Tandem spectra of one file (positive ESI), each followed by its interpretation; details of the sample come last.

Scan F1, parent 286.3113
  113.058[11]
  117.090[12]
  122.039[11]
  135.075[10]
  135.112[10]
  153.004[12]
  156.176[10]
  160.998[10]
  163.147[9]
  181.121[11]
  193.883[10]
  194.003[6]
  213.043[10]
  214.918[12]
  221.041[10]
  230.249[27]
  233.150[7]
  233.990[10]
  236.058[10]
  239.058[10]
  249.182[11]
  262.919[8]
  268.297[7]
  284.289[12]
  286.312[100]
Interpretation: Best ion formula, uncertain: C18H40NO+. This scan alone may not settle the call. Some main peaks are unassigned, so the spectrum may be mixed. Eluted at 8.1 min.

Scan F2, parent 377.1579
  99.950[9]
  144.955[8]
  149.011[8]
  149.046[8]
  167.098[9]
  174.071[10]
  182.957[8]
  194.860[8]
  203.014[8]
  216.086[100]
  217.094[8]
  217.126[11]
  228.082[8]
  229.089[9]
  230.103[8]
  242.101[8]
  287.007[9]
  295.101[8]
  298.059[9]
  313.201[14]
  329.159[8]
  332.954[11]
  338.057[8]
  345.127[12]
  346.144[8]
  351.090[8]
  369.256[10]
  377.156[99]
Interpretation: Tentatively COC(=O)NC(CCc1c(C)nc2n(C)c3nc[nH]c3c(=O)n12)C(=O)OC (C16H20N6O5, [M+H]+). This scan alone may not settle the call. (p = 0.62). Eluted at 3.5 min.
Possible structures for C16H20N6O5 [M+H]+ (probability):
- COC(=O)NC(CCc1c(C)nc2n(C)c3nc[nH]c3c(=O)n12)C(=O)OC 62%
- not listed 38%
Assigned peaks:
- 377.156 = precursor
- 345.127 = C15H17N6O4+ (loss of CH4O)
- 295.101 = C12H15N4O5+ (loss of C4H6N2)
- 217.094 = C7H13N4O4+

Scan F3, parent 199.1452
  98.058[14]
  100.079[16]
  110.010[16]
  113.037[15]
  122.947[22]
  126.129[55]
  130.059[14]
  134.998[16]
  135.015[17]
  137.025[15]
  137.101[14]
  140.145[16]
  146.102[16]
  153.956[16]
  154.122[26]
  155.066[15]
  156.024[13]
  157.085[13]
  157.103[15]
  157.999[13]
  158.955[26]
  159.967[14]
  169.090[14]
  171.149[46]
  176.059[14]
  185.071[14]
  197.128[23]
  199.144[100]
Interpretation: Losses from the precursor: CO to 171.149, CH3NO to 154.122. By mass alone: 126.129 C8H16N+. No formula scored well. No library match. Eluted at 3.2 min.

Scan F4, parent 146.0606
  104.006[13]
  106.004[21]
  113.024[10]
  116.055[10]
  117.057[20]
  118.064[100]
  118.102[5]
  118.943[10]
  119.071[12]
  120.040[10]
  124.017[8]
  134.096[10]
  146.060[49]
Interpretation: Ion formula C9H8NO+; adduct and structure open. This scan alone may not settle the call. (p = 0.98). Eluted at 3.8 min.
Assigned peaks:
- 146.060 = precursor
- 118.064 = C8H8N+ (loss of CO)

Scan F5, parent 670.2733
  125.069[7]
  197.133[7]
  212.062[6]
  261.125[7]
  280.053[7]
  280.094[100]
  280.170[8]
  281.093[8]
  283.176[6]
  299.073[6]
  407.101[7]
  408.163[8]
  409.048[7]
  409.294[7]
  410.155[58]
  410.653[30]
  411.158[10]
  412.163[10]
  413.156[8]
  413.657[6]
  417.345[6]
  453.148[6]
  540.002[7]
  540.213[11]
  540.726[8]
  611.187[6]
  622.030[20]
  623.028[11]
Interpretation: Tentative formulas, best first: C31H44NO15+ (70% of fragment height). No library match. Eluted at 2.0 min.

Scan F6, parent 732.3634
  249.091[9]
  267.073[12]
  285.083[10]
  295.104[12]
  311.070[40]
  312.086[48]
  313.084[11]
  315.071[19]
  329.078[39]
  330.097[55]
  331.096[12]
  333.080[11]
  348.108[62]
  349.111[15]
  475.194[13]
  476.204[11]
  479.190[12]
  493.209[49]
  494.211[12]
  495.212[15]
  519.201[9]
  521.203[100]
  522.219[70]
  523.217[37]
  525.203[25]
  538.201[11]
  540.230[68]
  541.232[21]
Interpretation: Tentative formulas, best first: C38H54NO13+ (100% of fragment height). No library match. Eluted at 3.4 min.

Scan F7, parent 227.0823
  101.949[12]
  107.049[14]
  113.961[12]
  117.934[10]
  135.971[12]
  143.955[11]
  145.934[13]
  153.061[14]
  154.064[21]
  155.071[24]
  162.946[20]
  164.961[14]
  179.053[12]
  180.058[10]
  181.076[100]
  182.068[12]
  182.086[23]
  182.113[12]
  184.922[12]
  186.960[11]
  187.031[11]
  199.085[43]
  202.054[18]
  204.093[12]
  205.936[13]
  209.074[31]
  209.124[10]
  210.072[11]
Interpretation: Losses from the precursor: CO to 199.085, CH2O2 to 181.076. No formula scored well. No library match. Eluted at 3.3 min.

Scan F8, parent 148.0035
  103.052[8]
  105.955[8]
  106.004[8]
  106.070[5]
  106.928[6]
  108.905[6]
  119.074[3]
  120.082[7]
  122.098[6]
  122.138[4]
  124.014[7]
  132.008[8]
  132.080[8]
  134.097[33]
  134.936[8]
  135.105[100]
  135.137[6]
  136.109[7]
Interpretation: Best ion formula, uncertain: C2H7NNaO3S+. Some main peaks are unassigned, so the spectrum may be mixed. Eluted at 5.9 min.

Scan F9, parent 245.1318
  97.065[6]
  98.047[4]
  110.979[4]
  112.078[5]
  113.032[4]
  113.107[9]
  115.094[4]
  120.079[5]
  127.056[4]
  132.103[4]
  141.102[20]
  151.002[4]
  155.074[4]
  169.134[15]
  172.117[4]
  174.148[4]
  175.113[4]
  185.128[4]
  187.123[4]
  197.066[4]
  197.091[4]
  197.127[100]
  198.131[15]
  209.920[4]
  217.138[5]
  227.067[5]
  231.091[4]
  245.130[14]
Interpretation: Losses from the precursor: CH4S to 197.127. By mass alone: 113.107 C6H13N2+. Tentative formulas, best first: C11H21N2O2S+ (71% of fragment height); C14H17N2O2+ (60% of fragment height). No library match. Eluted at 4.1 min.

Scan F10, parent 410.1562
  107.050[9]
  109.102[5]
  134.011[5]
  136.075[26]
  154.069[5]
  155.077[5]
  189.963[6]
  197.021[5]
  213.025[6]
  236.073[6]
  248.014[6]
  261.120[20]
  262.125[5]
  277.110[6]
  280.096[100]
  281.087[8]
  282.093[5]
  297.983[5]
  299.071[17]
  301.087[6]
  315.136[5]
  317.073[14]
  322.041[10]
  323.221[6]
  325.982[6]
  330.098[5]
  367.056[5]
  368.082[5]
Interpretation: By mass alone: 109.102 C8H13+. Tentative formulas, best first: C22H24N3O3S+ (82% of fragment height). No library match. Eluted at 2.0 min.

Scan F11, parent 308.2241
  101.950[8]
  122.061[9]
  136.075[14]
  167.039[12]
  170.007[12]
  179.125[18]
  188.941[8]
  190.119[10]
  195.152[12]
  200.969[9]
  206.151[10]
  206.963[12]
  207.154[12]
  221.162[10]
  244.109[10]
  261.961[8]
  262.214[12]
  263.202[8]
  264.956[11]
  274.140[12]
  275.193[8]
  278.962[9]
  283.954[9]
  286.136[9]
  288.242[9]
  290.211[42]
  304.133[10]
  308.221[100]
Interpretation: Best ion formula, uncertain: C18H30NO3+. Eluted at 5.5 min.

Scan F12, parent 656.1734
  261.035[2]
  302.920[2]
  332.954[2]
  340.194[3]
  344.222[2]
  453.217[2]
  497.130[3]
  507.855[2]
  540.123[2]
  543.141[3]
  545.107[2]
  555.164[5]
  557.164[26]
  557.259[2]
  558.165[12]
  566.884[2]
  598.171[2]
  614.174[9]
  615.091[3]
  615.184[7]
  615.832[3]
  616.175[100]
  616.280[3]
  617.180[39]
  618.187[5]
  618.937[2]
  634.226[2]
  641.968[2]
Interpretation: Tentative formulas, best first: C26H36NNaO15P+ (76% of fragment height). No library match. Eluted at 8.2 min.

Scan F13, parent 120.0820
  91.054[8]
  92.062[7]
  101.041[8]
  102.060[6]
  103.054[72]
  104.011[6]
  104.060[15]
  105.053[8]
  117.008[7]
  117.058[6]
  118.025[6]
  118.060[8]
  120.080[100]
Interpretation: Ion formula C8H10N+; adduct and structure open. This scan alone may not settle the call. (p = 0.90). Eluted at 0.7 min.
Assigned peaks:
- 120.080 = precursor
- 103.054 = C8H7+ (loss of NH3)
- 91.054 = C7H7+ (loss of CH3N)

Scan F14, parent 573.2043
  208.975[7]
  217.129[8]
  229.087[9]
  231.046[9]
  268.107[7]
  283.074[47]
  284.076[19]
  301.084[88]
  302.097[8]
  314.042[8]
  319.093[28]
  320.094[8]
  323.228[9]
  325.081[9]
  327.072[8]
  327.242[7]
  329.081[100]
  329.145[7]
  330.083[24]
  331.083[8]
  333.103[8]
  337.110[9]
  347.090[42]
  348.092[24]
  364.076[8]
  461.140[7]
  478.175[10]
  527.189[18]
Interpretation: Tentative formulas, best first: C26H39O10P2+ (100% of fragment height). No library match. Eluted at 3.6 min.

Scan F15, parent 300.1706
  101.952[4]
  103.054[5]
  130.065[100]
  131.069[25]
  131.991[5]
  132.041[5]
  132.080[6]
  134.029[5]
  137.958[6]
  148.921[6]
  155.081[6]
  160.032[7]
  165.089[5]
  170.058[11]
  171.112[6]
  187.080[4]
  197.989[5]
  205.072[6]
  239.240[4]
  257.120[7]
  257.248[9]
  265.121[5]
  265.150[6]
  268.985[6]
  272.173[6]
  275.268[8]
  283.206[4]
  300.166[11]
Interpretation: Best ion formula, uncertain: C17H22N3O2+. (p = 0.59). Eluted at 4.6 min.
Assigned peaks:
- 272.173 = C16H22N3O+ (loss of CO)
- 171.112 = C8H15N2O2+
- 170.058 = C11H8NO+
- 155.081 = C7H11N2O2+
- 132.080 = C9H10N+
- 130.065 = C9H8N+
- 103.054 = C8H7+

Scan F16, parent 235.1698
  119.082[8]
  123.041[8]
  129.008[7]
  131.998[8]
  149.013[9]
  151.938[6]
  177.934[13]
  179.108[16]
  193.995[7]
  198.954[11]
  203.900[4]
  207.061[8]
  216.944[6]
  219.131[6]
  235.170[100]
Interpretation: Best ion formula, uncertain: C15H23O2+. This scan alone may not settle the call. Eluted at 9.2 min.

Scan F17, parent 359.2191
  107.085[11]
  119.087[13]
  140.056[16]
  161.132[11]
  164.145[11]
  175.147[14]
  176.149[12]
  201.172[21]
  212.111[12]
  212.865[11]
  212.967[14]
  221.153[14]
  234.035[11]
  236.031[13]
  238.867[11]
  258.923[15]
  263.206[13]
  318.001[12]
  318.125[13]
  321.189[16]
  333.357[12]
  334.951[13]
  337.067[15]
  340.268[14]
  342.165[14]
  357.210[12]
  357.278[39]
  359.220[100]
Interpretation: Best ion formula, uncertain: C20H32NaO4+. This scan alone may not settle the call. Some main peaks are unassigned, so the spectrum may be mixed. Eluted at 8.2 min.

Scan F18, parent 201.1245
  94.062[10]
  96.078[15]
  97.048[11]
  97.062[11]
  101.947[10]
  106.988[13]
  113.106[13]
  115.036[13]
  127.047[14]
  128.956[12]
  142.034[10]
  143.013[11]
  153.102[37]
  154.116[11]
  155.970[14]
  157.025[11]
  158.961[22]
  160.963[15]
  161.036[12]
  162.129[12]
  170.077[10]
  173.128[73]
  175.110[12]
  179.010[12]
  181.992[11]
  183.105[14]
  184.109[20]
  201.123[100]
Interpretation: Best ion formula, uncertain: C9H17N2O3+. This scan alone may not settle the call. Some main peaks are unassigned, so the spectrum may be mixed. Eluted at 0.8 min.

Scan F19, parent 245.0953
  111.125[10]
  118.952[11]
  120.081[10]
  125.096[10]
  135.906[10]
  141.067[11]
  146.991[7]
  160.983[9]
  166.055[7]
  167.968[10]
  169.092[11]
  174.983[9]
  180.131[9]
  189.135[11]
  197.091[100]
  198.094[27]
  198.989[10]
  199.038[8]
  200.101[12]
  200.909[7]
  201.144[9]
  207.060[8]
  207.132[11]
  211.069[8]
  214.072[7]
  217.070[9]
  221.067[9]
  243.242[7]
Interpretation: Ion C10H17N2O3S+, likely [M+H]+ of C10H16N2O3S; structure open. This scan alone may not settle the call. (p = 0.83). Eluted at 1.3 min.
Possible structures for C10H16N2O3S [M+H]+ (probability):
- CSCCC1NC(=O)C2CC(O)CN2C1=O 48%
- not listed 52%
Assigned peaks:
- 197.091 = C9H13N2O3+ (loss of CH4S)
- 166.055 = C5H12NO3S+ (loss of C5H5N)
- 141.067 = C6H9N2O2+
- 125.096 = C8H13O+
- 120.081 = C8H10N+

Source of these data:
Source given for the study: mixed oral bacterial isolates
MS platform: maXis
Material: biofilm extract
Project: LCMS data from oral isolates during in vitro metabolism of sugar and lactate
